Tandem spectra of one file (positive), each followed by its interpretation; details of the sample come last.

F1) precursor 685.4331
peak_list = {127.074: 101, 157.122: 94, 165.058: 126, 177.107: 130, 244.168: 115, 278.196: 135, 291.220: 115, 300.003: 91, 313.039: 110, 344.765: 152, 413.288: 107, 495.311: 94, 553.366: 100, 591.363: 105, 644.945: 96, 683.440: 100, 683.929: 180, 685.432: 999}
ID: Best ion formula, uncertain: C42H63NaO4P+. Another ion of the same compound would help confirm this. RT = 614 s

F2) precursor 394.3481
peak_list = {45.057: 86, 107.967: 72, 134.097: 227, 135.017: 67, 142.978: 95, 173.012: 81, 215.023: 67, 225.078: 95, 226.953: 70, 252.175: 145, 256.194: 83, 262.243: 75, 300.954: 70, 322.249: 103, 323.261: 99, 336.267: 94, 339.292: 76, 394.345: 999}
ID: Ion formula C28H44N+; adduct and structure open. A better scan would help confirm this. RT = 638 s

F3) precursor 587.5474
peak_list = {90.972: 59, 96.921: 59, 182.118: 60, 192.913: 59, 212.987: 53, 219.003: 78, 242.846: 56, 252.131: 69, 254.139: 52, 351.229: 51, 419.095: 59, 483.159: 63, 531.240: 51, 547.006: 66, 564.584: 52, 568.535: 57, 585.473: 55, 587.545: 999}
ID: Best ion formula, uncertain: C36H72N2NaO2+. Another ion of the same compound would help confirm this. RT = 636 s

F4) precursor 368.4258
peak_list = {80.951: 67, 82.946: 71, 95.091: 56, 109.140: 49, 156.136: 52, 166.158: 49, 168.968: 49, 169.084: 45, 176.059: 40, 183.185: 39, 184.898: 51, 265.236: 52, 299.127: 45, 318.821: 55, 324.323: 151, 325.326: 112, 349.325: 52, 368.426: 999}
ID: Best ion formula, uncertain: C25H54N+. A better scan would help confirm this. RT = 663 s

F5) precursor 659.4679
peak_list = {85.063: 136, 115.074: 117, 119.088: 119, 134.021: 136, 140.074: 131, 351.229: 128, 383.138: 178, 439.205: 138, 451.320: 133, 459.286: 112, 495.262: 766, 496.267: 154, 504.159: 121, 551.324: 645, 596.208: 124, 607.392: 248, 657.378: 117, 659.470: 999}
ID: Best ion formula, uncertain: C34H68NaO10+. Another ion of the same compound would help confirm this. Some main peaks are unassigned, so the spectrum may be mixed. RT = 575 s

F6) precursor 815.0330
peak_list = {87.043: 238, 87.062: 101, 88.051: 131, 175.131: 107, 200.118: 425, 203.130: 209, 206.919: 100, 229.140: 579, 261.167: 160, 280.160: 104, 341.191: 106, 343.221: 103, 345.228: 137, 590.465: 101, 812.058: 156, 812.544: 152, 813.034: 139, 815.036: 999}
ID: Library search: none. Formula: undetermined. By mass alone: 87.043 C4H7O2+. RT = 652 s

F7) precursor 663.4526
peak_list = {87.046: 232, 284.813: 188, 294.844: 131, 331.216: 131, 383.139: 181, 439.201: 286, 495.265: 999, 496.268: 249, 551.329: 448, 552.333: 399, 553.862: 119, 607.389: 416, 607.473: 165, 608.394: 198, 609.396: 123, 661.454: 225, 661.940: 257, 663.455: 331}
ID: C42H64O4P+; most likely C42H63O4P as [M+H]+. No structure assigned. RT = 608 s

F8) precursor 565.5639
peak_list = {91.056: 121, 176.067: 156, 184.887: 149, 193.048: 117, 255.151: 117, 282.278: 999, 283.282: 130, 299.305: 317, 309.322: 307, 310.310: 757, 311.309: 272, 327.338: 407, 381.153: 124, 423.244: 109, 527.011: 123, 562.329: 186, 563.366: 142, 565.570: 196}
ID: Best ion formula, uncertain: C36H73N2O2+. RT = 642 s

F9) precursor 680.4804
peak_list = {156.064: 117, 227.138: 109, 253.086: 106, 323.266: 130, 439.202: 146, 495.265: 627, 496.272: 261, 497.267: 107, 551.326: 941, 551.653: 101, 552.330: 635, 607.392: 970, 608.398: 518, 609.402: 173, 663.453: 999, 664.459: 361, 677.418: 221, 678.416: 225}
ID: Likely Tris(2,4-di-tert-butylphenyl)phosphate, CC(C)(C)c1ccc(OP(=O)(Oc2ccc(C(C)(C)C)cc2C(C)(C)C)Oc2ccc(C(C)(C)C)cc2C(C)(C)C)c(C(C)(C)C)c1 (C42H63O4P, [M+NH4]+). Class: Organic phosphoric acids and derivatives. RT = 581 s.
Ranked candidates for C42H63O4P [M+NH4]+: 0.80 Tris(2,4-di-tert-butylphenyl)phosphate, CC(C)(C)c1ccc(OP(=O)(Oc2ccc(C(C)(C)C)cc2C(C)(C)C)Oc2ccc(C(C)(C)C)cc2C(C)(C)C)c(C(C)(C)C)c1; 0.20 other

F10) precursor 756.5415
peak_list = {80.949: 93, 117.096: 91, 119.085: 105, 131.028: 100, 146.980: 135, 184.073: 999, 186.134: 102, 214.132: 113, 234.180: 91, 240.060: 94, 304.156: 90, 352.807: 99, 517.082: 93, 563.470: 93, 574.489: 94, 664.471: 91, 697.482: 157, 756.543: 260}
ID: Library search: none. Formula: undetermined. By mass alone: 119.085 C9H11+. RT = 594 s

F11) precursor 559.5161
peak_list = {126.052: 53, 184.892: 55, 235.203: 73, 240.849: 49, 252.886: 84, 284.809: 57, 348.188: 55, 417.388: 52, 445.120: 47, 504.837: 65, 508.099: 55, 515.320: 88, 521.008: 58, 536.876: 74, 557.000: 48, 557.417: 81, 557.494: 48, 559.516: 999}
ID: Best ion formula, uncertain: C34H68N2NaO2+. Another ion of the same compound would help confirm this. RT = 636 s

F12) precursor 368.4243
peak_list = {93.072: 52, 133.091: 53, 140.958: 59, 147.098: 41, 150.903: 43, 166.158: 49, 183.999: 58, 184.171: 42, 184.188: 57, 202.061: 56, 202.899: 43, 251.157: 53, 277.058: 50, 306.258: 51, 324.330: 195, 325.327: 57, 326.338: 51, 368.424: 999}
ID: Best ion formula, uncertain: C25H54N+. RT = 632 s

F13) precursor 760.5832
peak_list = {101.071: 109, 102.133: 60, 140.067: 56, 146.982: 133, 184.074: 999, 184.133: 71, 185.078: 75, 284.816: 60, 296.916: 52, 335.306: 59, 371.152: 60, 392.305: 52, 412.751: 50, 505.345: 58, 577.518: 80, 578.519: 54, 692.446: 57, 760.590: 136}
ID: Probably PC 34:1, C42H82NO8P, as [M+H]+. RT = 605 s

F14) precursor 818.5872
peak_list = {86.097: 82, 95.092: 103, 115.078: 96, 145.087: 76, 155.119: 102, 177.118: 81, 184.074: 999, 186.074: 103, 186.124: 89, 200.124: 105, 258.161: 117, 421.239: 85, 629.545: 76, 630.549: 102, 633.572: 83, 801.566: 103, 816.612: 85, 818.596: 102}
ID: Probably PC 36:2;O2, C44H84NO10P, as [M+H]+. RT = 596 s

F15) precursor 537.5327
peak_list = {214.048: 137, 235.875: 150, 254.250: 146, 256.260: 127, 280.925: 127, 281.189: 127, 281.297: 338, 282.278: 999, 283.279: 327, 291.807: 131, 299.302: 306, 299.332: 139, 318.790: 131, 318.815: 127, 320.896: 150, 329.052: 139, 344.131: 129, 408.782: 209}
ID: Best ion formula, uncertain: C34H69N2O2+. Some main peaks are unassigned, so the spectrum may be mixed. RT = 636 s

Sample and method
Organism: Mus musculus
MS platform: maXis
Preparation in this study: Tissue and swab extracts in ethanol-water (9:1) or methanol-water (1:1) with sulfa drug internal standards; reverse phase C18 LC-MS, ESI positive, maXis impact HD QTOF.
Run details: method: extraction ethanol-water (9:1); C18 positive ESI; extract: ethanol-water (9:1); health: healthy; genotype: germ free; sex: female
Dataset: 3D Germ Free and Specific Pathogen Free Mice
Accession: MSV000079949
